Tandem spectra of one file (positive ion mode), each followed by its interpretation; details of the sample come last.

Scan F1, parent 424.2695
(81.0701,39) <C6H9+>
(89.0598,52)
(95.0856,35) <C7H11+>
(105.0700,31) <C8H9+>
(107.0856,35) <C8H11+>
(109.1013,47) <C8H13+>
(117.0911,78) <C6H13O2+>
(119.0856,29) <C9H11+>
(127.1120,35) <C8H15O+>
(131.0855,31) <C10H11+>
(143.0858,64) <C11H11+>
(145.1013,28) <C11H13+>
(171.1170,32) <C13H15+>
(195.1234,55) <C8H19O5+>
(217.1228,100) <C14H17O2+>
(227.1435,50) <C16H19O+>
(255.1384,41)
(424.2675,36) <precursor>
Best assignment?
Ion formula probably C23H38NO6+. Elutes at 598 s.

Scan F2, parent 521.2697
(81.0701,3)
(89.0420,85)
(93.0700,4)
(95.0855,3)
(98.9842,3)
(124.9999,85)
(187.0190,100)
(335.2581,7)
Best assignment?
Ranked ion formulas (unconfirmed): C25H46O7PS+, score 0.09. Elutes at 589 s.

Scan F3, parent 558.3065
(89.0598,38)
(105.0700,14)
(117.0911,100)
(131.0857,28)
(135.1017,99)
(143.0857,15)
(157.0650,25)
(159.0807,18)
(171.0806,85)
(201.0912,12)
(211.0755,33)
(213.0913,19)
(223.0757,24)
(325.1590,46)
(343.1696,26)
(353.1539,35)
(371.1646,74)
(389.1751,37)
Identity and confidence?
Small ions: 143.0857 C11H11+, 135.1017 C6H15O3+, 131.0857 C10H11+, 117.0911 C6H13O2+, 105.0700 C8H9+, 89.0598 C4H9O2+. Elutes at 593 s.

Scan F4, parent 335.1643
(91.0543,19) <C7H7+>
(105.0700,30) <C8H9+>
(109.1013,15) <C8H13+>
(117.0699,24) <C9H9+>
(119.0855,14) <C9H11+>
(129.0698,16) <C10H9+>
(131.0856,51) <C10H11+>
(143.0857,13) <C11H11+>
(145.0649,31) <C10H9O+>
(145.1013,34) <C11H13+>
(157.0650,100) <C11H9O+>
(171.0804,31) <C12H11O+>
(211.1119,26) <C15H15O+>
(239.1068,22) <C16H15O2+>
(271.1484,15) <C21H19+>
(299.1421,21)
(317.1523,56)
(317.2076,15)
What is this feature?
C22H23O3+; most likely C22H22O3 as [M+H]+. No structure assigned. Elutes at 579 s.

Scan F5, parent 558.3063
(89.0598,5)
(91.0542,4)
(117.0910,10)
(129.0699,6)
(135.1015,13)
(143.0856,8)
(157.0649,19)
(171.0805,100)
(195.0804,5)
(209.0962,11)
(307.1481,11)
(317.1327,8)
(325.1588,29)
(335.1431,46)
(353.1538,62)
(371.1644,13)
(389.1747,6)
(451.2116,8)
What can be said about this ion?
Small ions: 143.0856 C11H11+, 135.1015 C6H15O3+, 129.0699 C10H9+, 117.0910 C6H13O2+, 89.0598 C4H9O2+. Elutes at 580 s.

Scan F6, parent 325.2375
(79.0545,48) <C6H7+>
(81.0702,79) <C6H9+>
(93.0700,78) <C7H9+>
(95.0856,63) <C7H11+>
(107.0856,63) <C8H11+>
(109.1012,47) <C8H13+>
(119.0857,37) <C9H11+>
(121.1013,68) <C9H13+>
(131.0858,45) <C10H11+>
(133.1013,47) <C10H13+>
(135.1169,100) <C10H15+>
(145.1013,45) <C11H13+>
(147.1169,38) <C11H15+>
(149.1328,66) <C11H17+>
(159.1170,45) <C12H15+>
(215.1797,99) <C16H23+>
(233.1904,95) <C16H25O+>
(307.2269,56) <C19H31O3+>
Which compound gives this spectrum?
Likely the lipid MG 16:3 (C19H32O4, [M+H]+). Elutes at 584 s.

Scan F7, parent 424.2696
(81.0702,15) <C6H9+>
(89.0597,20)
(93.0701,12) <C7H9+>
(95.0855,15) <C7H11+>
(101.0599,26) <C5H9O2+>
(107.0855,12) <C8H11+>
(109.1012,18) <C8H13+>
(117.0911,100) <C6H13O2+>
(119.0857,13) <C9H11+>
(133.1012,11) <C10H13+>
(143.0857,75) <C11H11+>
(171.1170,27) <C13H15+>
(199.1122,24) <C14H15O+>
(215.1073,11) <C14H15O2+>
(217.1220,13) <C14H17O2+>
(227.1070,57) <C15H15O2+>
(271.1329,17)
(361.2020,31) <C21H29O5+>
Best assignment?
C23H38NO6+; most likely C23H34O6 as [M+NH4]+. No structure assigned. Elutes at 572 s.

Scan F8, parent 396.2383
(89.0597,26)
(117.0910,17) <C6H13O2+>
(135.1015,100) <C6H15O3+>
(181.1011,7) <C14H13+>
(199.1117,3)
(209.0961,9) <C15H13O+>
(227.1067,39)
(289.1434,5)
Which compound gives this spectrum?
C21H34NO6+; most likely C21H30O6 as [M+NH4]+. No structure assigned. Elutes at 583 s.

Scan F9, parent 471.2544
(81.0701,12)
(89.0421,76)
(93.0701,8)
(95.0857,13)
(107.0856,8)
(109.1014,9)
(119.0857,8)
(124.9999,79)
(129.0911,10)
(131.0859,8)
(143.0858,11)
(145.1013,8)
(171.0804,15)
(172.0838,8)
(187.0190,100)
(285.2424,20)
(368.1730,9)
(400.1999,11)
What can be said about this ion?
Small ions: 145.1013 C11H13+, 143.0858 C11H11+, 131.0859 C10H11+, 129.0911 C7H13O2+, 119.0857 C9H11+, 109.1014 C8H13+, 107.0856 C8H11+, 95.0857 C7H11+, 93.0701 C7H9+, 81.0701 C6H9+. Elutes at 582 s.

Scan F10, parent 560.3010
(91.0543,14) <C7H7+>
(105.0699,14) <C8H9+>
(117.0699,10) <C9H9+>
(129.0700,13) <C10H9+>
(131.0856,86) <C10H11+>
(143.0857,84) <C11H11+>
(145.1014,12) <C11H13+>
(155.0856,14) <C12H11+>
(157.0650,12) <C11H9O+>
(159.0807,46) <C11H11O+>
(171.0806,100) <C12H11O+>
(257.1328,10) <C20H17+>
(299.1433,16) <C22H19O+>
(311.1432,11) <C23H19O+>
(313.1586,11) <C23H21O+>
(471.2326,15) <C34H31O2+>
(489.2432,25) <C34H33O3+>
(507.2532,10) <C34H35O4+>
Best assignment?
C34H42NO6+; most likely C34H38O6 as [M+NH4]+. No structure assigned. Elutes at 591 s.

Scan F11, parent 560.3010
(91.0543,12) <C7H7+>
(105.0699,15) <C8H9+>
(129.0699,11) <C10H9+>
(131.0856,100) <C10H11+>
(143.0856,25) <C11H11+>
(155.0856,13) <C12H11+>
(159.0806,15) <C11H11O+>
(171.0805,47) <C12H11O+>
(271.1481,11) <C21H19+>
(275.1432,17) <C20H19O+>
(299.1432,18) <C22H19O+>
(311.1432,13) <C23H19O+>
(313.1588,12) <C23H21O+>
(343.1696,11) <C24H23O2+>
(349.1808,13) <C23H25O3+>
(471.2323,19) <C34H31O2+>
(489.2428,16) <C34H33O3+>
(507.2531,11) <C34H35O4+>
What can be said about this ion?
C34H42NO6+; most likely C34H38O6 as [M+NH4]+. No structure assigned. Elutes at 599 s.

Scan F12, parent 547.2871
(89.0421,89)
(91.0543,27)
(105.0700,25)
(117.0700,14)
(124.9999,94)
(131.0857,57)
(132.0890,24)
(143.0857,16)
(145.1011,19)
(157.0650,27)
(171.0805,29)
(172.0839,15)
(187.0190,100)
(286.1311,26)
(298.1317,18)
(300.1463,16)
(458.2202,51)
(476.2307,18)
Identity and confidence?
Ion formula probably C33H40NO6+. The selected precursor is its M+1 isotope peak. Elutes at 598 s.

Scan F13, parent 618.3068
(117.0699,12) <C9H9+>
(129.0699,12) <C10H9+>
(131.0856,26) <C10H11+>
(141.0699,14) <C11H9+>
(143.0857,19) <C11H11+>
(157.0650,25) <C11H9O+>
(159.0807,18) <C11H11O+>
(171.0806,100) <C12H11O+>
(197.0963,14) <C14H13O+>
(211.0757,13) <C14H11O2+>
(223.0756,13) <C15H11O2+>
(225.0915,12) <C15H13O2+>
(297.1279,13) <C22H17O+>
(483.2327,12) <C35H31O2+>
(501.2431,15) <C35H33O3+>
(511.2272,26)
(529.2374,37) <C36H33O4+>
(547.2476,15) <C36H35O5+>
What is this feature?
C36H44NO8+; most likely C36H40O8 as [M+NH4]+. No structure assigned. Elutes at 575 s.

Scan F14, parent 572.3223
(89.0598,22)
(117.0910,25) <C6H13O2+>
(129.0699,9) <C10H9+>
(135.1016,64) <C6H15O3+>
(143.0856,34) <C11H11+>
(157.1013,12) <C12H13+>
(159.0806,13) <C11H11O+>
(171.0805,100) <C12H11O+>
(171.1165,9) <C13H15+>
(209.0962,13) <C15H13O+>
(227.1068,10) <C15H15O2+>
(245.1173,10) <C15H17O3+>
(339.1747,19)
(349.1589,10)
(357.1852,19)
(367.1695,31)
(385.1801,31)
(403.1906,15)
Which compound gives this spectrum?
Ion formula probably C32H46NO8+. Elutes at 587 s.

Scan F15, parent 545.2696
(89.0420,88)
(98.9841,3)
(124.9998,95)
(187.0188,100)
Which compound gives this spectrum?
Ranked ion formulas (unconfirmed): C27H46O7PS+, score 0.12. Elutes at 587 s.

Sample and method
Source given for the study: environmental samples
Instrument: Q Exactive
Study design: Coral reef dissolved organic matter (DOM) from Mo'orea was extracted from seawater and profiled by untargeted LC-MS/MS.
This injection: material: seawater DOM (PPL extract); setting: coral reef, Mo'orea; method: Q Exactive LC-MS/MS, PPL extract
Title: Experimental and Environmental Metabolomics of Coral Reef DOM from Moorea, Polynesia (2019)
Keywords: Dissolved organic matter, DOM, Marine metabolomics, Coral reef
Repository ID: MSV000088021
